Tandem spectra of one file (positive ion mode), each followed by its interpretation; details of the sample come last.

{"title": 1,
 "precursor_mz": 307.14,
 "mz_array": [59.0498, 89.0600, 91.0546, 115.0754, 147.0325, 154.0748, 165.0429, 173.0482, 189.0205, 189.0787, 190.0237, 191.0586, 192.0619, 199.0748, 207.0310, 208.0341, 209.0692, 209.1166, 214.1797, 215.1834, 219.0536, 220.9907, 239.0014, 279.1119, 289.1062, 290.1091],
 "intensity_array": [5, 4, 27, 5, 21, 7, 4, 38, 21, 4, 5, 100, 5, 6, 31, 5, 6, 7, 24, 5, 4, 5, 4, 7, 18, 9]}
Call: By mass alone: 115.0754 C6H11O2+, 91.0546 C7H7+. Retention 30.2 min.

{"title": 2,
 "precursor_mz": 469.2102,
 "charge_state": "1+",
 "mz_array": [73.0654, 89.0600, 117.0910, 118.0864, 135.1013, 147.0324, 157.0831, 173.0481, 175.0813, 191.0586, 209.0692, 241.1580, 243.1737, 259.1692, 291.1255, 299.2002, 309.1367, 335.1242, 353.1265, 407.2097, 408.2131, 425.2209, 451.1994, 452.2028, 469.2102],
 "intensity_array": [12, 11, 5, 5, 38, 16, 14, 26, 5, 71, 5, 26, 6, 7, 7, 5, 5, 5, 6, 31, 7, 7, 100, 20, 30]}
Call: By mass alone: 135.1013 C6H15O3+, 118.0864 C5H12NO2+, 117.0910 C6H13O2+, 89.0600 C4H9O2+. Retention 30.3 min.

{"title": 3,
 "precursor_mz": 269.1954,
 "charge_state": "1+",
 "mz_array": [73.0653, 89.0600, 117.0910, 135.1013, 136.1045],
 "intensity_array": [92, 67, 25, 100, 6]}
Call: The ion at 135.1013 would be the monomer if this is a proton-bound dimer. By mass alone: 135.1013 C6H15O3+. Retention 30.1 min.

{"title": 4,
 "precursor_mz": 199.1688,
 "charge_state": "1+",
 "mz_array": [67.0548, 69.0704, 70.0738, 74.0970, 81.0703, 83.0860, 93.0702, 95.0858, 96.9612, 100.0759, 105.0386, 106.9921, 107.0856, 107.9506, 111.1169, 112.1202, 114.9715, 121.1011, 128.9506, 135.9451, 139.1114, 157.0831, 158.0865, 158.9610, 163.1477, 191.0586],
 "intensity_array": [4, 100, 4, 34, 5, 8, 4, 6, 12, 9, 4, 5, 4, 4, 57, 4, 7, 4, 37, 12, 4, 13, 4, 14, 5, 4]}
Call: By mass alone: 111.1169 C8H15+, 95.0858 C7H11+. Retention 30.2 min.

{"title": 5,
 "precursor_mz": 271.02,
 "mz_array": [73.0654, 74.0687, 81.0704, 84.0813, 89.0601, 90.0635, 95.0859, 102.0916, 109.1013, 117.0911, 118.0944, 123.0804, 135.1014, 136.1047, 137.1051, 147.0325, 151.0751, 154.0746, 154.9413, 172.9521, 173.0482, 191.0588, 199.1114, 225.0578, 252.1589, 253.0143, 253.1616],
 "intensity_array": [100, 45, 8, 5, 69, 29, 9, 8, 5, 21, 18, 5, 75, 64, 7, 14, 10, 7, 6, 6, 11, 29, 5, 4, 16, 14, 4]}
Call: Unknown. Retention 30.1 min.

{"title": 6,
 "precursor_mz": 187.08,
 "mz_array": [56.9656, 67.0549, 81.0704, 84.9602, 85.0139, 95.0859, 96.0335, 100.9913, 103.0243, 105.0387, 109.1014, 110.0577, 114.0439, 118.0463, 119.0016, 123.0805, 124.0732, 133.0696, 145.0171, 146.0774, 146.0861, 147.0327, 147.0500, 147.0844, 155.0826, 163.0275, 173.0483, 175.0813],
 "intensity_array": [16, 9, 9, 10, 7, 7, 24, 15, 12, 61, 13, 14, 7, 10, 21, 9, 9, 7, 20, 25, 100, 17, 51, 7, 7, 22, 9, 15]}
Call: By mass alone: 123.0805 C8H11O+, 109.1014 C8H13+, 95.0859 C7H11+. Retention 30.4 min.

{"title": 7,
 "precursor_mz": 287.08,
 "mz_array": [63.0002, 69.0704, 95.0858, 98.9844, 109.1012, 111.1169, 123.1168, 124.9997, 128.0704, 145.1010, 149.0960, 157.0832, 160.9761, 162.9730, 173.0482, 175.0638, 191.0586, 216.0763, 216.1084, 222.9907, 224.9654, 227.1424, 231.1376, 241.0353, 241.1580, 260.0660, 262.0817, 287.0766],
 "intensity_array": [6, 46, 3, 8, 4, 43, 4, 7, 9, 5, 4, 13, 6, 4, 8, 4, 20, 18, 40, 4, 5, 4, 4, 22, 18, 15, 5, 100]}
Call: By mass alone: 149.0960 C10H13O+, 128.0704 C6H10NO2+, 123.1168 C9H15+, 111.1169 C8H15+, 109.1012 C8H13+, 95.0858 C7H11+. Retention 30.2 min.

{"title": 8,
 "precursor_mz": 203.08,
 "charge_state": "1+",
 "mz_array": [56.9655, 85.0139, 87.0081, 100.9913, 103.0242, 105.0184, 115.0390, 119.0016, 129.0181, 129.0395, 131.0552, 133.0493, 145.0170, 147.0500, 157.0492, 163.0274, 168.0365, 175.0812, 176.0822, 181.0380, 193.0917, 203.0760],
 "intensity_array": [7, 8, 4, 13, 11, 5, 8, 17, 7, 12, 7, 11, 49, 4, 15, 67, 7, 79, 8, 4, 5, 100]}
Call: By mass alone: 157.0492 C7H9O4+, 133.0493 C5H9O4+, 129.0181 C5H5O4+. Retention 30.2 min.

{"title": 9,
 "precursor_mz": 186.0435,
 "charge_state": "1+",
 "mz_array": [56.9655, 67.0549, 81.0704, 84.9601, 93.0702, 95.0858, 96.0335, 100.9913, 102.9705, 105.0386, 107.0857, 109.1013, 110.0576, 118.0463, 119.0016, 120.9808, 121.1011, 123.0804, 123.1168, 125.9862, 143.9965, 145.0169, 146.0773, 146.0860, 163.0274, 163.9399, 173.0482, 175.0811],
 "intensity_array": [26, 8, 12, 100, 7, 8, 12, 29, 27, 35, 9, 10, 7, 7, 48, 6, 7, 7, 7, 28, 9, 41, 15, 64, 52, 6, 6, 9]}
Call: By mass alone: 123.0804 C8H11O+, 107.0857 C8H11+. Retention 30.4 min.

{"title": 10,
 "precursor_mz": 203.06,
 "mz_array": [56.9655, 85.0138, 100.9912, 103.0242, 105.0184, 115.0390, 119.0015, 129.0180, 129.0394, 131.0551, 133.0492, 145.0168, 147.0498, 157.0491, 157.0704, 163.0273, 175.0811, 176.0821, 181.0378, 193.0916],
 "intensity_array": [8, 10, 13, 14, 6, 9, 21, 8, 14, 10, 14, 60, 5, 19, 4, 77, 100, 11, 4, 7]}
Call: No confident match or formula. Retention 30.3 min.

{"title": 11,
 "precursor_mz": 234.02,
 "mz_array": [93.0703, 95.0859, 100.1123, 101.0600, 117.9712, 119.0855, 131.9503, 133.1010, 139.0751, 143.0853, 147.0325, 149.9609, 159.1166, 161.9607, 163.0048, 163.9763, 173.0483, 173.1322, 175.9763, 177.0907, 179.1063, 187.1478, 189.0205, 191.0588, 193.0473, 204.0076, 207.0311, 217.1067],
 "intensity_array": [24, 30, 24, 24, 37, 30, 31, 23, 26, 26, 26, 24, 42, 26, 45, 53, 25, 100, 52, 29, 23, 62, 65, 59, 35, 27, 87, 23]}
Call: Reads as iron adduct ion (FeC7H14O5+). Confidence 0.82. Retention 30.1 min.

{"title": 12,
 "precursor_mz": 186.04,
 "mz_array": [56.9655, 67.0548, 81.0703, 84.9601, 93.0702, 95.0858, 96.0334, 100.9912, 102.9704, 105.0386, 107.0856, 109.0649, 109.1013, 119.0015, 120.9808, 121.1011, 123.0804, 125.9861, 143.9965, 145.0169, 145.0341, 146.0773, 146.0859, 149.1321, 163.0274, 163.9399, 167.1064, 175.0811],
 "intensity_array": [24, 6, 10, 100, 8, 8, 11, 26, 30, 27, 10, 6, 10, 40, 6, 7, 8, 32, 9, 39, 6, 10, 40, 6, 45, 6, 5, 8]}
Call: No confident match or formula. Retention 30.1 min.

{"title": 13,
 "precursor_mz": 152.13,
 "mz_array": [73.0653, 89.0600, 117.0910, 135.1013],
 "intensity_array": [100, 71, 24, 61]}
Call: Unassigned. Retention 30.1 min.

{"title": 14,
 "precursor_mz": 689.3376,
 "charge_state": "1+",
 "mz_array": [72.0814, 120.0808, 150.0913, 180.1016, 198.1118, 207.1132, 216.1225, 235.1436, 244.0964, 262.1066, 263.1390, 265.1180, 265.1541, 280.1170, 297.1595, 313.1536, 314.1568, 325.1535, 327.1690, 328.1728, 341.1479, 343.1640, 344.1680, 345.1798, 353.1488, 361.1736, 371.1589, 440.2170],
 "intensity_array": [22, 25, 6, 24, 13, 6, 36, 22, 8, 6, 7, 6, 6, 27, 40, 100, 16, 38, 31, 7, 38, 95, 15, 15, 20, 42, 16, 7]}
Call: By mass alone: 150.0913 C9H12NO+, 120.0808 C8H10N+. Retention 30.1 min.

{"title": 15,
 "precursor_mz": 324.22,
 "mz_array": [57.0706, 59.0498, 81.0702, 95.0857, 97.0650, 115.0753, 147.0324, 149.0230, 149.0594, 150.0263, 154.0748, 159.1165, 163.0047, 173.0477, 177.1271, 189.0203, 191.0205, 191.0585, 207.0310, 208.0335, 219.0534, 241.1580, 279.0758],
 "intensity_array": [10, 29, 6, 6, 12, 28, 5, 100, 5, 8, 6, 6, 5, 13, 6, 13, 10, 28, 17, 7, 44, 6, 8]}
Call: By mass alone: 159.1165 C12H15+, 115.0753 C6H11O2+, 97.0650 C6H9O+, 95.0857 C7H11+, 81.0702 C6H9+. Retention 30.4 min.

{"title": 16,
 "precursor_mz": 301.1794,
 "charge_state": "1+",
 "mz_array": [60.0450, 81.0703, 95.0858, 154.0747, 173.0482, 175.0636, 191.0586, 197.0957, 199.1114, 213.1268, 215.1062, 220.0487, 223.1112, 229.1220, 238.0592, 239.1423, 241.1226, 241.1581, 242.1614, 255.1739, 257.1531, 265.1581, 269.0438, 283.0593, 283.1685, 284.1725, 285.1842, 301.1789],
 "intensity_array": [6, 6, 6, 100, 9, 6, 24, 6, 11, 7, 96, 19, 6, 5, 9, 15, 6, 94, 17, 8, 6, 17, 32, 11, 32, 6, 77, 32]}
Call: By mass alone: 95.0858 C7H11+. Retention 30.4 min.

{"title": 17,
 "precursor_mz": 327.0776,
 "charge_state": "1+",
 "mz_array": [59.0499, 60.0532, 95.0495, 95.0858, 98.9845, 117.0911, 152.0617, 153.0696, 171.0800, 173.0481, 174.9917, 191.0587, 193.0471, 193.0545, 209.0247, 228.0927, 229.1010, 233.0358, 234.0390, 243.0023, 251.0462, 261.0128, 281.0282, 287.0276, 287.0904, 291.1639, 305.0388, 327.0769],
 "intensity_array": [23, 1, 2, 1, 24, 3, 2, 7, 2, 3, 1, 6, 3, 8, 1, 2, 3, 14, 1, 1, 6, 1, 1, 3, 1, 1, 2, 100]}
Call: By mass alone: 117.0911 C6H13O2+, 95.0495 C6H7O+. Retention 30.2 min.

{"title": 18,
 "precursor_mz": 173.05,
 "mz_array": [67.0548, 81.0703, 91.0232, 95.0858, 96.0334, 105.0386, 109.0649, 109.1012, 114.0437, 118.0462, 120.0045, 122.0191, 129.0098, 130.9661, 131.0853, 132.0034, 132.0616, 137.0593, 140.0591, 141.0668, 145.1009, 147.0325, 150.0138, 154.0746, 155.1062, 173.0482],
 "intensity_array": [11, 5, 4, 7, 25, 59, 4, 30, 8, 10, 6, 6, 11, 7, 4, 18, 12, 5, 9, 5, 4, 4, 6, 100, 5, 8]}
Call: By mass alone: 95.0858 C7H11+. Retention 30.3 min.

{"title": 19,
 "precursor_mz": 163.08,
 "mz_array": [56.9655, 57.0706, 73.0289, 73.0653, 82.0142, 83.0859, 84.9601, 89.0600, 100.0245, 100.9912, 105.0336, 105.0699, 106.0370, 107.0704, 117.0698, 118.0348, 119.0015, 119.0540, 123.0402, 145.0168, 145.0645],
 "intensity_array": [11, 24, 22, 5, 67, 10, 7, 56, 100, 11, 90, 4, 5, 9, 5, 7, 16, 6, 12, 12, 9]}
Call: By mass alone: 89.0600 C4H9O2+. Retention 30.3 min.

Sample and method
Sample origin: Aspergillus wentii
Acquired on: Q Exactive
Project: FAC-MS A terreus
